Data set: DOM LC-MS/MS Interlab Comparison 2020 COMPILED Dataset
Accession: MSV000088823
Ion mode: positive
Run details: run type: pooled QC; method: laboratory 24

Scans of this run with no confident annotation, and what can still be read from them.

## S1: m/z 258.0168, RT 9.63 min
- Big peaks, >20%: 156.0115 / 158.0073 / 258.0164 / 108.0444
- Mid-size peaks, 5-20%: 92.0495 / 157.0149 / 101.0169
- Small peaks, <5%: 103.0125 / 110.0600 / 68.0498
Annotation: Low-mass fragments fit 108.0444 C6H6NO+, 92.0495 C6H6N+.

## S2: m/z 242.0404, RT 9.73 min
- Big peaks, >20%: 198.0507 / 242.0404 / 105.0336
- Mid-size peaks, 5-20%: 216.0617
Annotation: Losses from the precursor: CO2 to 198.0507. Ranked ion formulas (unconfirmed): C8H8N3O6+ (61% of fragment height).

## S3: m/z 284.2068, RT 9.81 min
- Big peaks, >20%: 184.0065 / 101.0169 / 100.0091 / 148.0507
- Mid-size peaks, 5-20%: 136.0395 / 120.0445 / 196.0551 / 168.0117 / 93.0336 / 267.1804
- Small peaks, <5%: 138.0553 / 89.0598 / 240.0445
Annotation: Ion formula probably C12H30NO6+. The call may need more than this one scan.

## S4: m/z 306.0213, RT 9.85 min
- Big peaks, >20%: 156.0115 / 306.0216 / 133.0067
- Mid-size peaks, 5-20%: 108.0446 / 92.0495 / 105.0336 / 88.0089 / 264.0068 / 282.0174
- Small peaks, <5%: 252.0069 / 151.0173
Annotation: Ranked ion formulas (unconfirmed): C9H12N3O5S2+ (85% of fragment height). The first would be C9H11N3O5S2 as [M+H]+. Under C9H12N3O5S2+: fragment formulas: 252.0069 C9H6N3O4S+, 156.0115 C6H6NO2S+, 133.0067 C3H5N2O2S+, 108.0446 C6H6NO+, 105.0336 C7H5O+, 92.0495 C6H6N+.

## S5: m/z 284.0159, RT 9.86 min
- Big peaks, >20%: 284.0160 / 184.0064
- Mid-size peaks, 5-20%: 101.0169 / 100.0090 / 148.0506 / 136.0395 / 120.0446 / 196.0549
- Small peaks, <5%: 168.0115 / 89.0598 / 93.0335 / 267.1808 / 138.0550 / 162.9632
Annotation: [M+H]+ of C10H9N3O3S2, probably N-[4-(1,3-thiazol-2-ylsulfamoyl)phenyl]formamide, O=CNc1ccc(S(=O)(=O)Nc2nccs2)cc1. (p = 0.74).
Peaks: 284.0160: precursor | 196.0549: C8H10N3OS+ (loss of C2O2S) | 184.0064: C7H6NO3S+ from *S(=O)(=O)c1ccc(NC=O)cc1 | 168.0115: C7H6NO2S+ | 162.9632: C3H3N2O2S2+ | 148.0506: C7H6N3O+ | 138.0550: C7H8NO2+ | 136.0395: C7H6NO2+ | 120.0446: C7H6NO+ from *c1ccc(NC=O)cc1 | 101.0169: C3H5N2S+ | 93.0335: C6H5O+
Chance of each structure for C10H9N3O3S2 [M+H]+: N-[4-(1,3-thiazol-2-ylsulfamoyl)phenyl]formamide, O=CNc1ccc(S(=O)(=O)Nc2nccs2)cc1 74% | other 26%

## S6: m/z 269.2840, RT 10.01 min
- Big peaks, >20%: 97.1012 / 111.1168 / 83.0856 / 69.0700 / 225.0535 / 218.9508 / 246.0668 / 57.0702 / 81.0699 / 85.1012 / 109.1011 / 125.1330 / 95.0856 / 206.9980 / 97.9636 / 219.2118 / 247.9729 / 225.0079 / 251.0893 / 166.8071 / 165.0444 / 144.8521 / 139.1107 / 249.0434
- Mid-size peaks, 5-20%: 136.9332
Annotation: Tentatively the lipid FOH 18:1 (C18H36O, [M+H]+). (p = 0.53).
Peaks: 125.1330: C9H17+ | 111.1168: C8H15+ | 109.1011: C8H13+ | 97.1012: C7H13+ | 95.0856: C7H11+ | 85.1012: C6H13+ | 83.0856: C6H11+ | 81.0699: C6H9+ | 69.0700: C5H9+ | 57.0702: C4H9+

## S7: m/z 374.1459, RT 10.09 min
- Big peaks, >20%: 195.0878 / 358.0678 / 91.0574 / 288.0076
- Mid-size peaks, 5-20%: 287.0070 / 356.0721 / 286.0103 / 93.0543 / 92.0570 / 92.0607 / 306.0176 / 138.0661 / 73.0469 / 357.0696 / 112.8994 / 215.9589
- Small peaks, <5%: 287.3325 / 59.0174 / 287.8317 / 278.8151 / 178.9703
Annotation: Low-mass fragments fit 138.0661 C6H8N3O+, 93.0543 C3H9O3+.

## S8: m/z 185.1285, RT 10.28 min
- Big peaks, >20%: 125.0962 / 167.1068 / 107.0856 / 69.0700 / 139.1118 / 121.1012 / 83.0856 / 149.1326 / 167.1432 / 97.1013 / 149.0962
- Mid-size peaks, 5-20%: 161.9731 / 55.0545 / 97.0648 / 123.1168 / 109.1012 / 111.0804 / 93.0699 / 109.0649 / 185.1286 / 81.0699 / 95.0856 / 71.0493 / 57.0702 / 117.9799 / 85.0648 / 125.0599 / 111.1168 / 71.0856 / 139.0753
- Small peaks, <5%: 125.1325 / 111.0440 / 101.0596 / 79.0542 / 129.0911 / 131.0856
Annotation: Likely formula C9H16N2O2 ([M+H]+, ion C9H17N2O2+). (p = 0.77).
Peaks: 185.1286: precursor | 139.0753: C8H11O2+ (loss of CH6N2) | 125.0962: C8H13O+ (loss of CH4N2O) | 125.0599: C7H9O2+ (loss of C2H8N2) | 111.1168: C8H15+ (loss of CH2N2O2) | 111.0804: C7H11O+ (loss of C2H6N2O) | 111.0440: C6H7O2+ (loss of C3H10N2) | 109.1012: C8H13+ (loss of CH4N2O2) | 109.0649: C7H9O+ (loss of C2H8N2O) | 107.0856: C8H11+ (loss of CH6N2O2) | 101.0596: C5H9O2+ (loss of C4H8N2) | 97.1013: C7H13+ (loss of C2H4N2O2) | 97.0648: C6H9O+ (loss of C3H8N2O) | 95.0856: C7H11+ (loss of C2H6N2O2) | 93.0699: C7H9+ (loss of C2H8N2O2) | 85.0648: C5H9O+ | 83.0856: C6H11+ | 81.0699: C6H9+ | 71.0856: C5H11+ | 71.0493: C4H7O+ | 69.0700: C5H9+ | 57.0702: C4H9+ | 55.0545: C4H7+

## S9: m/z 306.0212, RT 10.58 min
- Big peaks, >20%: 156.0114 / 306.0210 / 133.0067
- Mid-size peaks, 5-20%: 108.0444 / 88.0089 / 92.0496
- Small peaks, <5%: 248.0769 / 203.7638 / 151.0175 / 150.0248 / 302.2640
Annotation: Ranked ion formulas (unconfirmed): C9H12N3O5S2+ (80% of fragment height). The first would be C9H11N3O5S2 as [M+H]+. Under C9H12N3O5S2+: fragment formulas: 156.0114 C6H6NO2S+, 133.0067 C3H5N2O2S+, 108.0444 C6H6NO+, 92.0496 C6H6N+.

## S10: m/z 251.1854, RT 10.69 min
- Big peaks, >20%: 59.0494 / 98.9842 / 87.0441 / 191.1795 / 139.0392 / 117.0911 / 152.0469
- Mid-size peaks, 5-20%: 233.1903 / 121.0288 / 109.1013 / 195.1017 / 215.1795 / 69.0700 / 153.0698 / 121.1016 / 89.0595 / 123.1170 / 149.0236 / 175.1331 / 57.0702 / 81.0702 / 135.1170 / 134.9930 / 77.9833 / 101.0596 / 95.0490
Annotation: Tentatively Tetrapropylene glycol, CC(O)COC(C)COC(C)COC(C)CO or a related isomer (C12H26O5, [M+H]+).

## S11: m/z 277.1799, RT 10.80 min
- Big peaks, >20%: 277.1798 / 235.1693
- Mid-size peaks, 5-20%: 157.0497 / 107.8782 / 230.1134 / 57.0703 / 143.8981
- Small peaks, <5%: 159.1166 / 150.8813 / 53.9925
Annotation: Ion formula probably C17H25O3+. (p = 0.87).
Peaks: 277.1798: precursor | 235.1693: C15H23O2+ (loss of C2H2O) | 159.1166: C12H15+ | 57.0703: C4H9+

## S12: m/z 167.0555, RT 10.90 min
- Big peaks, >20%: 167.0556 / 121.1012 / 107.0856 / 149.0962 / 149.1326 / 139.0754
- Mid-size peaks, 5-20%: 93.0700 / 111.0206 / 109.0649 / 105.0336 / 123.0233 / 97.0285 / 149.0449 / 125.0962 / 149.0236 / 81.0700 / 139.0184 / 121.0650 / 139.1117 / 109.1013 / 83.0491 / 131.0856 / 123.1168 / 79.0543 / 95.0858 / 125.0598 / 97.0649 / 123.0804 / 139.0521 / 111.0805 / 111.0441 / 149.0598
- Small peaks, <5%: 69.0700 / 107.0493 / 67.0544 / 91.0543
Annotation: Losses from the precursor: H2O to 149.0449. Low-mass fragments fit 149.0449 C5H9O5+, 97.0649 C6H9O+.

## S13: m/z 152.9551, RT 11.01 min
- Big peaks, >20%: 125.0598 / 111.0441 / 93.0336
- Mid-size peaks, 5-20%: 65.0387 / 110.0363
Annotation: Not annotated.

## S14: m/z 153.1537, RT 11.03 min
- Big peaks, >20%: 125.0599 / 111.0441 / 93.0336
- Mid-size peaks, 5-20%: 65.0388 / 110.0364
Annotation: Unknown.

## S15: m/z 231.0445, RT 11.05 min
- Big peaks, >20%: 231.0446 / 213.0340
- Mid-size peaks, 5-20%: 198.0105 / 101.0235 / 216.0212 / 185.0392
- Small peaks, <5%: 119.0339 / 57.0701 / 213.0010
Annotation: Losses from the precursor: H2O to 213.0340. Low-mass fragments fit 119.0339 C4H7O4+, 101.0235 C4H5O3+, 57.0701 C4H9+.

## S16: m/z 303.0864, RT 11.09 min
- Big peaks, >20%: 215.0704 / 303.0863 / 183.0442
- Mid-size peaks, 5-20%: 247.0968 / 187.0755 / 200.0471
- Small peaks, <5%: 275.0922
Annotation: [M+H]+ of C16H14O6, probably COc1cc(C=O)cc(-c2cc(C=O)cc(OC)c2O)c1O. Class: Phenols. (p = 0.71).
Peaks: 303.0863: precursor | 275.0922: C15H15O5+ (loss of CO) | 247.0968: C14H15O4+ (loss of C2O2) | 215.0704: C13H11O3+ (loss of C3H4O3) | 187.0755: C12H11O2+ | 183.0442: C12H7O2+
Chance of each structure for C16H14O6 [M+H]+: COc1cc(C=O)cc(-c2cc(C=O)cc(OC)c2O)c1O 71% | other 29%
